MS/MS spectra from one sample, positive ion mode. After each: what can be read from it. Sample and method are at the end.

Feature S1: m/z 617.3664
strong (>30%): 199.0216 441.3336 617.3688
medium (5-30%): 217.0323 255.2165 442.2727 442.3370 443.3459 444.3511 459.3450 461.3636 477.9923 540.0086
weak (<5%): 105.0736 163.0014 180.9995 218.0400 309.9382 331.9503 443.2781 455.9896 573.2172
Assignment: Ion C33H54NaO9+, likely [M+Na]+ of C33H54O9; structure open. Likely class: Steroids and steroid derivatives. A better scan would help confirm this. Elutes at 5.7 min.
Peaks: m/z 180.9995 C4H5O8+; m/z 441.3336 C27H46NaO3+; m/z 443.3459 C27H48NaO3+; m/z 617.3688 C33H54NaO9+ precursor

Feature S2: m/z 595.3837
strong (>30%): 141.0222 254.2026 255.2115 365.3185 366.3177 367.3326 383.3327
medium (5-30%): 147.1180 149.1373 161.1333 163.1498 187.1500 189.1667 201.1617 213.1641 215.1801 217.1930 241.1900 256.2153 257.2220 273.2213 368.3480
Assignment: Best ion formula, uncertain: C33H55O9+. Elutes at 5.7 min.
Chance of each structure for C33H56O10 [M+H-H2O]+: cholestane-3,7,12,25-tetrol-3-glucuronide, CC(CCCC(C)(C)O)C1CCC2C3C(O)CC4CC(OC5OC(C(=O)O)C(O)C(O)C5O)CCC4(C)C3CC(O)C12C (0.26); none of these (0.74)
Peaks: m/z 147.1180 C11H15+; m/z 161.1333 C12H17+; m/z 187.1500 C14H19+; m/z 201.1617 C15H21+; m/z 213.1641 C16H21+; m/z 215.1801 C16H23+; m/z 217.1930 C16H25+; m/z 255.2115 C19H27+; m/z 273.2213 C19H29O+; m/z 365.3185 C27H41+; m/z 367.3326 C27H43+; m/z 383.3327 C27H43O+

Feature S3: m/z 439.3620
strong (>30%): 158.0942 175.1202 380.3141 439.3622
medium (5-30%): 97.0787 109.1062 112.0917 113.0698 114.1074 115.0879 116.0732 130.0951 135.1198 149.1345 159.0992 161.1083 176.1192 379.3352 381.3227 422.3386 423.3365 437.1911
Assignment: Probably FA 18:1 amide of arginine, C24H46N4O3, as [M+H]+. Elutes at 5.7 min.
Peaks: m/z 113.0698 C5H9N2O+; m/z 115.0879 C5H11N2O+; m/z 161.1083 C10H13N2+; m/z 379.3352 C23H43N2O2+ (loss of CH4N2O); m/z 380.3141 C23H42NO3+ (loss of CH5N3); m/z 381.3227 C21H41N4O2+ (loss of C3H6O); m/z 422.3386 C24H44N3O3+ (loss of NH3); m/z 423.3365 C23H43N4O3+ (loss of CH4); m/z 439.3622 C24H47N4O3+ precursor

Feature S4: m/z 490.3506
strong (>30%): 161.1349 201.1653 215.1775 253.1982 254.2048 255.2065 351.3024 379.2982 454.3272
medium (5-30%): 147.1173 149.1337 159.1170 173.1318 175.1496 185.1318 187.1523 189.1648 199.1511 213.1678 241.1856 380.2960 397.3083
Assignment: Best ion formula, uncertain: C29H48NO5+. This ion alone may not settle the call. Elutes at 5.7 min.
Peaks: m/z 147.1173 C11H15+; m/z 149.1337 C11H17+; m/z 159.1170 C12H15+; m/z 173.1318 C13H17+; m/z 175.1496 C13H19+; m/z 185.1318 C14H17+; m/z 189.1648 C14H21+; m/z 201.1653 C15H21+; m/z 215.1775 C16H23+; m/z 351.3024 C26H39+; m/z 379.2982 C27H39O+; m/z 380.2960 C26H38NO+; m/z 397.3083 C27H41O2+ (loss of C2H7NO3); m/z 454.3272 C29H44NO3+ (loss of 2 H2O)

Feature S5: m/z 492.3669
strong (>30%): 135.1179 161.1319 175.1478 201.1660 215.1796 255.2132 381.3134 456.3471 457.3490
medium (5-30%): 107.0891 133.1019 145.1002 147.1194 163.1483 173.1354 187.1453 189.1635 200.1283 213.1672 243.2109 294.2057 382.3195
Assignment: Best ion formula, uncertain: C29H50NO5+. A better scan would help confirm this. Elutes at 5.8 min.
Peaks: m/z 133.1019 C10H13+; m/z 135.1179 C10H15+; m/z 145.1002 C11H13+; m/z 161.1319 C12H17+; m/z 163.1483 C12H19+; m/z 175.1478 C13H19+; m/z 189.1635 C14H21+; m/z 200.1283 C10H18NO3+; m/z 215.1796 C16H23+; m/z 243.2109 C18H27+; m/z 255.2132 C19H27+; m/z 294.2057 C17H28NO3+; m/z 381.3134 C27H41O+; m/z 456.3471 C29H46NO3+ (loss of 2 H2O)

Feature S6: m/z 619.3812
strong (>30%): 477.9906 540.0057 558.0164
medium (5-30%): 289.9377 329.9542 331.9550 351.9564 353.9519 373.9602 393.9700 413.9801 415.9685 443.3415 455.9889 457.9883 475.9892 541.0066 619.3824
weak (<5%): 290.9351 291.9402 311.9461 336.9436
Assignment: Best ion formula, uncertain: C35H55O9+. A better scan would help confirm this. Some main peaks are unassigned, so the spectrum may be mixed. Elutes at 5.8 min.

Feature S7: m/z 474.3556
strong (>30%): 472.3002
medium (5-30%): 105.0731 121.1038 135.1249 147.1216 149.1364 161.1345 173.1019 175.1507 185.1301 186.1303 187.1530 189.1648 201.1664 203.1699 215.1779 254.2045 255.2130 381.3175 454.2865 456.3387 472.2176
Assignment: Best ion formula, uncertain: C29H48NO4+. Some main peaks are unassigned, so the spectrum may be mixed. Elutes at 5.8 min.

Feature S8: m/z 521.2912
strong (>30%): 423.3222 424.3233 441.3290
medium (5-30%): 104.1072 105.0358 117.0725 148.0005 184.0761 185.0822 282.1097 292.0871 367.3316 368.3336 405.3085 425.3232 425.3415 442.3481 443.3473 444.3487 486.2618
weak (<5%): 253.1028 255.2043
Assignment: Best ion formula, uncertain: C27H46NaO6S+. A better scan would help confirm this. Elutes at 6.0 min.
Peaks: m/z 105.0358 C4H9OS+; m/z 117.0725 C6H13S+; m/z 423.3222 C27H44NaO2+ (loss of H2O4S); m/z 425.3415 C27H46NaO2+ (loss of O4S); m/z 441.3290 C27H46NaO3+ (loss of SO3)

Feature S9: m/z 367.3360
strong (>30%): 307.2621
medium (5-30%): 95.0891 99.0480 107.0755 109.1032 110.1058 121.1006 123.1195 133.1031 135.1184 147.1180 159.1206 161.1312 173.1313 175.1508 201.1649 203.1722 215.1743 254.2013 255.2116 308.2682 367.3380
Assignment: Best ion formula, uncertain: C27H43+. Some main peaks are unassigned, so the spectrum may be mixed. Elutes at 6.0 min.

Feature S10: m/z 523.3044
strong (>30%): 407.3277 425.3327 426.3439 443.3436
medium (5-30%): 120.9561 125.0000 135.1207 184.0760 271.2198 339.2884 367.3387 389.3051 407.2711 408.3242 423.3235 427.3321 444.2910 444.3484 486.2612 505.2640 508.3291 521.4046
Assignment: Ion C27H48NaO6S+, likely [M+Na]+ of C27H48O6S; structure open. Likely class: Steroids and steroid derivatives. Elutes at 6.1 min.
Chance of each structure for C27H48O6S [M+Na]+: CC(C)CCCC(C)C1CCC2C3C(O)CC4CC(OS(=O)(=O)O)CCC4(C)C3CC(O)C12C (in silico) (0.11); CC(C)CCCC(C)C1CCC2C3CC(O)C4(O)CC(OS(=O)(=O)O)CCC4(C)C3CCC12C (0.05); none of these (0.84)
Peaks: m/z 367.3387 C24H47S+; m/z 407.3277 C24H48NaOS+; m/z 443.3436 C27H48NaO3+ (loss of SO3)

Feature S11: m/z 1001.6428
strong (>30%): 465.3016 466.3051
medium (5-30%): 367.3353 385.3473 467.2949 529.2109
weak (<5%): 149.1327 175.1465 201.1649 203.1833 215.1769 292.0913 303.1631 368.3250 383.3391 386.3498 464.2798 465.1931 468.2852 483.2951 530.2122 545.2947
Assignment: Best ion formula, uncertain: C54H97O12S2+. Likely class: Steroids and steroid derivatives. Elutes at 6.1 min.
Chance of each structure for C27H48O6S [2M+H]+: CC(C)C(CCC(C)C1CCC2C3C(O)CC4CC(O)CCC4(C)C3CCC12C)OS(=O)(=O)O (0.10); CC(CCCC(C)C1CCC2C3C(O)CC4CC(O)CCC4(C)C3CCC12C)COS(=O)(=O)O (in silico) (0.07); none of these (0.83)

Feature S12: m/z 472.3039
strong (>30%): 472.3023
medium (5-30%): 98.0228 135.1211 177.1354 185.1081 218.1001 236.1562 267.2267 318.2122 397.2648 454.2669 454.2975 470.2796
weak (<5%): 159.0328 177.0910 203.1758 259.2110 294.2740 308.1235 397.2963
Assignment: Best ion formula, uncertain: C26H43NNaO5+. Elutes at 6.2 min.
Peaks: m/z 177.0910 C11H13O2+; m/z 267.2267 C15H32NaO2+; m/z 294.2740 C17H37NNaO+; m/z 472.3023 C26H43NNaO5+ precursor

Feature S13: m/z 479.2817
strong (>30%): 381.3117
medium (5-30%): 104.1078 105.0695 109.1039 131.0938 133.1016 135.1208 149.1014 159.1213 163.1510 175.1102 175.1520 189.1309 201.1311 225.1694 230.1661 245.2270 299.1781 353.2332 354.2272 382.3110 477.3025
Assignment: Best ion formula, uncertain: C27H43O5S+. Elutes at 6.4 min.
Peaks: m/z 105.0695 C8H9+; m/z 133.1016 C10H13+; m/z 159.1213 C9H19S+; m/z 175.1102 C12H15O+; m/z 175.1520 C10H23S+; m/z 189.1309 C10H21OS+; m/z 201.1311 C11H21OS+; m/z 225.1694 C14H25S+; m/z 381.3117 C27H41O+ (loss of H2O4S)

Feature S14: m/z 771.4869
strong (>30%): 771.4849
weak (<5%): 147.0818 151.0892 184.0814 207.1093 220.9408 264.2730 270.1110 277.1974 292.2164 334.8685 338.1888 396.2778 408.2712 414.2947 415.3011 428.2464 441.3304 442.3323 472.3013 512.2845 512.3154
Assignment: Tentatively the lipid PS 34:5 (C40H68NO10P, [M+NH4]+). A better scan would help confirm this. Elutes at 6.5 min.
Peaks: m/z 147.0818 C10H11O+; m/z 184.0814 C5H14NO6+; m/z 771.4849 C40H72N2O10P+ precursor

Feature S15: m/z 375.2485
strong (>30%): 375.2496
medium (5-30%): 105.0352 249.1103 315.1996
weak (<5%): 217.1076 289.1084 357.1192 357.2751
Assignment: Best ion formula, uncertain: C23H35O4+. A better scan would help confirm this. Elutes at 6.5 min.

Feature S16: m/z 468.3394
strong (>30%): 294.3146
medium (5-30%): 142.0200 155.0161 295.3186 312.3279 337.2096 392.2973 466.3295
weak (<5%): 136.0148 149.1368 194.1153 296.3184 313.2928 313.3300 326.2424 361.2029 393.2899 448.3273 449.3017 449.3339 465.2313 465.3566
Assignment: Probably LPE O-18:0, C23H50NO6P, as [M+H]+. Elutes at 6.6 min.
Peaks: m/z 294.3146 C20H40N+; m/z 312.3279 C20H42NO+; m/z 337.2096 C16H34O5P+

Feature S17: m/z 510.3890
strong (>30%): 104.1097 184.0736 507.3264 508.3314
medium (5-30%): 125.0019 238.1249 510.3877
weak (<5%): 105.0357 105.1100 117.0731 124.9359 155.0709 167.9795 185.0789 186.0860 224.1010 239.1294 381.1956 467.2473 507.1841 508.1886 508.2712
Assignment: Tentatively the lipid LPC O-18:0 (C26H56NO6P, [M+H]+). Some main peaks are unassigned, so the spectrum may be mixed. Elutes at 6.6 min.

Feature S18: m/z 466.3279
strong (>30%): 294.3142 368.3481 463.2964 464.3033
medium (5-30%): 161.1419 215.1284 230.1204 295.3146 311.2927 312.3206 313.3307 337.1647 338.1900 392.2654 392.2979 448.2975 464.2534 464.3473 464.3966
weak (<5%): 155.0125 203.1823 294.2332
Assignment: Tentatively the lipid LPE O-18:1 (C23H48NO6P, [M+H]+). Elutes at 6.6 min.

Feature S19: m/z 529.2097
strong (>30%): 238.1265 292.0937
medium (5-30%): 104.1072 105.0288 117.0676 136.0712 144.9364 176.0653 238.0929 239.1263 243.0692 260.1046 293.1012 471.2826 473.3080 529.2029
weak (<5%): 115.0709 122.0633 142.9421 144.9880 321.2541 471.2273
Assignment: [M+Na]+ of C32H30N2O4; probably Asperphenamate, O=C(NC(COC(=O)C(Cc1ccccc1)NC(=O)c1ccccc1)Cc1ccccc1)c1ccccc1 or a near isomer. Likely class: Carboxylic acids and derivatives. Elutes at 6.6 min.
Chance of each structure for C32H30N2O4 [M+Na]+: Asperphenamate, O=C(NC(COC(=O)C(Cc1ccccc1)NC(=O)c1ccccc1)Cc1ccccc1)c1ccccc1 (0.31); Aurantiamide benzoate, O=C(NC(Cc1ccccc1)C(=O)NC(COC(=O)c1ccccc1)Cc1ccccc1)c1ccccc1 (0.04); none of these (0.65)
Peaks: m/z 104.1072 C5H14NO+; m/z 105.0288 C2H5N2O3+; m/z 136.0712 C6H11NNaO+; m/z 529.2029 C32H30N2NaO4+ precursor

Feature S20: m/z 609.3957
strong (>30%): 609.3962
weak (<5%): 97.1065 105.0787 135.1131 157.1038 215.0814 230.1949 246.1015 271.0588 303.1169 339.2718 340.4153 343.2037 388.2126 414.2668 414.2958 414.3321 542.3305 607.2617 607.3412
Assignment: Best ion formula, uncertain: C34H57O9+. A better scan would help confirm this. Elutes at 6.7 min.

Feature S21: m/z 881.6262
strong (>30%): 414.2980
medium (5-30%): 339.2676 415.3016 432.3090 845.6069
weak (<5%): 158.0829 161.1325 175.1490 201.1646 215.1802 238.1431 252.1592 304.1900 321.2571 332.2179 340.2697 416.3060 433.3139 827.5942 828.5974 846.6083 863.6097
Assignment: Ion C52H85N2O9+, likely [M+H]+ of C52H84N2O9; structure open. Likely class: Steroids and steroid derivatives. Elutes at 6.7 min.
Chance of each structure for C52H84N2O9 [M+H]+: CC(CCC(=O)NCC(=O)OC1CCC2(C)C(C1)CC(O)C1C2CCC2(C)C(C(C)CCC(=O)NCC(=O)O)CCC12)C1CCC2C3C(O)CC4CC(O)CCC4(C)C3CCC12C (0.60); CC(CCC(=O)NCC(=O)O)C1CCC2C3C(O)CC4CC(OC(=O)CNC(=O)CCC(C)C5CCC6C7CCC8CC(O)CCC8(C)C7CC(O)C56C)CCC4(C)C3CCC12C (0.10); CC(CCC(=O)NCC(=O)OC1CCC2(C)C(CCC3C2CC(O)C2(C)C(C(C)CCC(=O)NCC(=O)O)CCC32)C1)C1CCC2C3CCC4CC(O)CCC4(C)C3CC(O)C12C (0.03); none of these (0.27)
Peaks: m/z 201.1646 C15H21+; m/z 414.2980 C26H40NO3+; m/z 432.3090 C26H42NO4+; m/z 845.6069 C52H81N2O7+ (loss of 2 H2O)

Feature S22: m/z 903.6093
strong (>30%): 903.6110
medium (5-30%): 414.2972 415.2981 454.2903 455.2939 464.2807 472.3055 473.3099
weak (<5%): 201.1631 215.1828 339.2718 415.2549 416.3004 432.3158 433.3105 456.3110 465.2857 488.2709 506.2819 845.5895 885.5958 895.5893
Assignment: Tentatively CC(CCC(=O)NCC(=O)OC1CCC2(C)C(C1)CC(O)C1C2CCC2(C)C(C(C)CCC(=O)NCC(=O)O)CCC12)C1CCC2C3C(O)CC4CC(O)CCC4(C)C3CCC12C (C52H84N2O9, [M+Na]+). This ion alone may not settle the call. Elutes at 6.7 min.
Peaks: m/z 506.2819 C29H41NNaO5+; m/z 845.5895 C51H82NaO8+ (loss of CH2N2O); m/z 885.5958 C52H82N2NaO8+ (loss of H2O); m/z 903.6110 C52H84N2NaO9+ precursor

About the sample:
Source given for the study: animalia
Acquired on: maXis
Preparation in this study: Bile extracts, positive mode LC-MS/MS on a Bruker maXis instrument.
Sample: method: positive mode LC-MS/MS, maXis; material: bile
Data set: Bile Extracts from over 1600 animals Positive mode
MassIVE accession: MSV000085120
